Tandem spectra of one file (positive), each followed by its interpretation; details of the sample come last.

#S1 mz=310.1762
> 70.066, 67 = C4H8N+
> 84.045, 104 = C4H6NO+
> 129.066, 128 = C5H9N2O2+ loss of C10H15NO2
> 130.050, 999 = C5H8NO3+ loss of C10H16N2O
> 131.053, 92
> 136.076, 148 = C8H10NO+ loss of C7H14N2O3
> 147.076, 64 = C5H11N2O3+ loss of C10H13NO
> 247.108, 74 = C13H15N2O3+ loss of C2H9NO
> 248.092, 58
> 265.118, 188
Annotation: Ion C15H24N3O4+, likely [M+NH4]+ of C15H20N2O4; structure open. Likely class: Carboxylic acids and derivatives. Elutes at 2.0 min.
Candidates for C15H20N2O4 [M+NH4]+, with the chance of each: Phenyl-butyryl-glutamine, NC(=O)CCC(NC(=O)CCCc1ccccc1)C(=O)O 14%; something else 86%

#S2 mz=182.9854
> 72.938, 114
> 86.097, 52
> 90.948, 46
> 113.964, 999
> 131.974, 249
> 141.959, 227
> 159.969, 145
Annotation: Likely inorganic or metal-containing ion. Elutes at 2.0 min.

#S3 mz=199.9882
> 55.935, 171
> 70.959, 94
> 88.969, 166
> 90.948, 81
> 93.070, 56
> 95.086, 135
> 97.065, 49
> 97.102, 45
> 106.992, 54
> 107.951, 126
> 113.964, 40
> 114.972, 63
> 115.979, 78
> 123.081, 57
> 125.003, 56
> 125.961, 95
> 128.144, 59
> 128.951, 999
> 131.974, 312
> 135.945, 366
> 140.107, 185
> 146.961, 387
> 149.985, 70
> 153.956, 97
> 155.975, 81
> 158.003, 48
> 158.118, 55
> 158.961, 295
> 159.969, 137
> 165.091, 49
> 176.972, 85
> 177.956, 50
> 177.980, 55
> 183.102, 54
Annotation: Likely inorganic or metal-containing ion. Elutes at 2.1 min.

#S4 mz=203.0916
> 60.045, 179
> 62.061, 84
> 67.055, 70 = C5H7+ loss of C4H8O5
> 81.070, 267 = C6H9+ loss of C3H6O5
> 83.086, 72 = C6H11+ loss of C3H4O5
> 84.960, 69
> 85.029, 75 = C4H5O2+ loss of C5H10O3
> 88.040, 202
> 93.070, 178 = C7H9+ loss of C2H6O5
> 95.086, 99 = C7H11+ loss of C2H4O5
> 97.029, 74 = C5H5O2+ loss of C4H10O3
> 97.102, 75 = C7H13+ loss of C2H2O5
> 99.081, 64 = C6H11O+ loss of C3H4O4
> 107.086, 115 = C8H11+ loss of CH4O5
> 109.065, 574 = C7H9O+ loss of C2H6O4
> 111.081, 220 = C7H11O+ loss of C2H4O4
> 123.081, 177 = C8H11O+ loss of CH4O4
> 125.096, 116 = C8H13O+ loss of CH2O4
> 128.951, 336
> 129.139, 59
> 135.945, 80
> 138.055, 67
> 139.075, 999 = C8H11O2+ loss of CH2O2 + H2O
> 140.079, 81
> 141.091, 151 = C8H13O2+ loss of CH2O3
> 146.961, 124
> 151.075, 59
> 163.940, 268
> 167.070, 298 = C9H11O3+ loss of 2 H2O
> 167.107, 68
> 169.086, 487
> 176.972, 103
> 179.991, 191
> 181.951, 82
> 187.097, 67
> 188.070, 63
Annotation: Ion C9H15O5+, likely [M+H]+ of C9H14O5; structure open. Elutes at 2.1 min.

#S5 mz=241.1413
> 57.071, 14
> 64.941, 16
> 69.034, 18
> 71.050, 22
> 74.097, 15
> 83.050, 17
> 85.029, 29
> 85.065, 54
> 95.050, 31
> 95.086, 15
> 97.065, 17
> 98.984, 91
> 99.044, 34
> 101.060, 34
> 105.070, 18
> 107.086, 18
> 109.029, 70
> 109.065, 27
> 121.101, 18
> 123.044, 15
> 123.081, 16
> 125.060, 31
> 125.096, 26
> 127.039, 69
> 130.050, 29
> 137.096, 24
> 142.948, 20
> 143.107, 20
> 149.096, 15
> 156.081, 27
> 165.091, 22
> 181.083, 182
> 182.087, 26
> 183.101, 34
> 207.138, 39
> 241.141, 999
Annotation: By mass alone: 143.107 C8H15O2+, 101.060 C5H9O2+, 85.065 C5H9O+, 74.097 C4H12N+. Elutes at 2.1 min.

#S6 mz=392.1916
> 57.071, 105 = C4H9+
> 70.066, 46
> 71.086, 138 = C5H11+
> 149.023, 999 = C8H5O3+
> 150.027, 132
> 167.034, 68 = C8H7O4+
Annotation: Ion formula probably C17H30NO9+. Elutes at 2.1 min.

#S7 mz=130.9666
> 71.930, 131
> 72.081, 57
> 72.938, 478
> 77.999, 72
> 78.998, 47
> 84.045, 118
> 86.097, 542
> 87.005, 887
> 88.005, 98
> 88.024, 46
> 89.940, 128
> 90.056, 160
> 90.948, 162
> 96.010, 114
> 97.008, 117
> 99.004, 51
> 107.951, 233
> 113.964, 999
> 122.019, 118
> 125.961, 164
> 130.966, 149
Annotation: Reads as iron adduct ion (FeC2H5NO2+). This scan alone may not settle the call. Elutes at 2.1 min.

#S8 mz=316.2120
> 62.061, 55 = C2H8NO+
> 72.081, 88 = C4H10N+
> 81.070, 69 = C6H9+
> 84.081, 44 = C5H10N+
> 86.097, 73 = C5H12N+
> 102.092, 999 = C5H12NO+
> 103.095, 44
> 114.092, 50 = C6H12NO+
> 116.071, 47 = C5H10NO2+
> 123.117, 219 = C9H15+ loss of C7H15NO5
> 159.113, 526
> 173.129, 58
> 187.108, 123
> 263.092, 69
> 316.212, 373 = precursor
Annotation: Ion formula probably C16H30NO5+. This scan alone may not settle the call. Elutes at 2.1 min.

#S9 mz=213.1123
> 88.076, 58
> 107.049, 429 = C7H7O+ loss of C4H10O3
> 135.081, 166 = C9H11O+ loss of C2H6O3
> 163.075, 347 = C10H11O2+ loss of CH6O2
> 167.070, 999 = C9H11O3+ loss of C2H6O
> 168.074, 102
> 195.102, 178 = C11H15O3+ loss of H2O
> 213.113, 52 = precursor
Annotation: [M+H]+ of C11H16O4; best candidate, uncertain: 4-(3-hydroxypropyl)-2,6-dimethoxyphenol, COc1cc(CCCO)cc(OC)c1O. Likely class: Phenols. Elutes at 2.2 min.
Candidates for C11H16O4 [M+H]+, with the chance of each: 4-(3-hydroxypropyl)-2,6-dimethoxyphenol, COc1cc(CCCO)cc(OC)c1O 68%; something else 32%

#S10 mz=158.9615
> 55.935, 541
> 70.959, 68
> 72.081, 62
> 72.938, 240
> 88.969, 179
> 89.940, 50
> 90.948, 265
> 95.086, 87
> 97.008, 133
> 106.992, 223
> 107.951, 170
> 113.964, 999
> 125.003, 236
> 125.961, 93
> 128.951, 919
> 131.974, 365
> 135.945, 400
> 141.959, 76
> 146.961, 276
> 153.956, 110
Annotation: Likely inorganic or metal-containing ion. Elutes at 2.2 min.

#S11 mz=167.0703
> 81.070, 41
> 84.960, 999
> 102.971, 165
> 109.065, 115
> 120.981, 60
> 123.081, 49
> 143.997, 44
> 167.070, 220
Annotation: Composition C9H11O3+; not identified further. Some main peaks are unassigned, so the spectrum may be mixed. Elutes at 2.2 min.

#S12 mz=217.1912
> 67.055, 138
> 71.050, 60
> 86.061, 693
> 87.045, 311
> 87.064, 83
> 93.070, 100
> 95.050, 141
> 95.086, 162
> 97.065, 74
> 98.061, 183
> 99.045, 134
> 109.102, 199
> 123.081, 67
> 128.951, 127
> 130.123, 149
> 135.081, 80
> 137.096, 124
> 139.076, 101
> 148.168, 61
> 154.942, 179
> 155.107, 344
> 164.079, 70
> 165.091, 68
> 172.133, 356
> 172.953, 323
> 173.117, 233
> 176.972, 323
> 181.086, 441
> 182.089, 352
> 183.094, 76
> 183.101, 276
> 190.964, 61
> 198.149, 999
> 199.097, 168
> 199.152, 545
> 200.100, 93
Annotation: Ion formula probably C11H25N2O2+. Another ion of the same compound would help confirm this. Some main peaks are unassigned, so the spectrum may be mixed. Elutes at 2.2 min.

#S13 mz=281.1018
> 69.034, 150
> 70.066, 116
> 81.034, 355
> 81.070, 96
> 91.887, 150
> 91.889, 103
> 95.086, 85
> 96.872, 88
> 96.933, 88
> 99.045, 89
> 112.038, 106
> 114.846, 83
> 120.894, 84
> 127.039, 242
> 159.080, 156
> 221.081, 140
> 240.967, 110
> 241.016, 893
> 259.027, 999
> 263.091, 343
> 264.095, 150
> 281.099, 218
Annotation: Precursor loses H2O to 263.091, C2H4O2 to 221.081. By mass alone: 127.039 C6H7O3+, 99.045 C5H7O2+, 81.070 C6H9+, 81.034 C5H5O+, 70.066 C4H8N+. Elutes at 2.2 min.

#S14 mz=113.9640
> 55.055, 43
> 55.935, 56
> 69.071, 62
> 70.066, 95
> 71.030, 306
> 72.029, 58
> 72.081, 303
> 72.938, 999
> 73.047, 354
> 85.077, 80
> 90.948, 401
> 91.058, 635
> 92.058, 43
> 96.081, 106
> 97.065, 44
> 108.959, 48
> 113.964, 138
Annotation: Reads as iron adduct ion (FeC2H4NO+). Elutes at 2.3 min.

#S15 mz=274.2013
> 83.086, 146 = C6H11+ loss of C8H17NO4
> 86.061, 85
> 87.045, 200 = C4H7O2+ loss of C10H21NO2
> 93.070, 137 = C7H9+ loss of C7H19NO4
> 95.050, 389 = C6H7O+ loss of C8H21NO3
> 95.086, 117 = C7H11+ loss of C7H17NO4
> 98.060, 82
> 99.045, 389 = C5H7O2+ loss of C9H21NO2
> 104.071, 253
> 107.086, 97 = C8H11+ loss of C6H17NO4
> 109.065, 210 = C7H9O+ loss of C7H19NO3
> 109.102, 79 = C8H13+ loss of C6H15NO4
> 111.081, 140 = C7H11O+ loss of C7H17NO3
> 116.071, 62
> 122.027, 56
> 128.071, 102
> 133.101, 63 = C10H13+ loss of C4H15NO4
> 135.080, 170 = C9H11O+ loss of C5H17NO3
> 137.096, 81 = C9H13O+ loss of C5H15NO3
> 146.081, 98
> 151.112, 228
> 153.091, 999
> 154.095, 80
> 155.107, 167 = C9H15O2+ loss of C5H13NO2
> 169.122, 267 = C10H17O2+ loss of C4H11NO2
> 171.102, 151 = C9H15O3+ loss of C5H13NO
> 172.043, 83
> 176.092, 53 = C7H14NO4+ loss of C7H14
> 193.122, 65 = C12H17O2+ loss of C2H11NO2
> 210.149, 101 = C12H20NO2+ loss of C2H8O2
> 211.133, 843 = C12H19O3+ loss of C2H9NO
> 212.136, 116
> 228.160, 124 = C12H22NO3+ loss of C2H6O
> 229.010, 172
> 229.143, 139 = C12H21O4+ loss of C2H7N
> 274.201, 180 = precursor
Annotation: Ion formula probably C14H28NO4+. Elutes at 2.3 min.

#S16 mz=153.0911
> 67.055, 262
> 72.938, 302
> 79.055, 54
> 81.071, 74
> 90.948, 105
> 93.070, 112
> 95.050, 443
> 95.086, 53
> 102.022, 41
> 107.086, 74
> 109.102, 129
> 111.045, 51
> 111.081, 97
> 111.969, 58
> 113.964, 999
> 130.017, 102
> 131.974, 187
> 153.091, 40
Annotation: Composition C9H13O2+; not identified further. May be an in-source fragment. Some main peaks are unassigned, so the spectrum may be mixed. Elutes at 2.3 min.

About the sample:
Organism or sample type: Homo sapiens
Instrument: Q Exactive
Study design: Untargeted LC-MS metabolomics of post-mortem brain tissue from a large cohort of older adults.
Sample metadata: material: brain tissue
Study: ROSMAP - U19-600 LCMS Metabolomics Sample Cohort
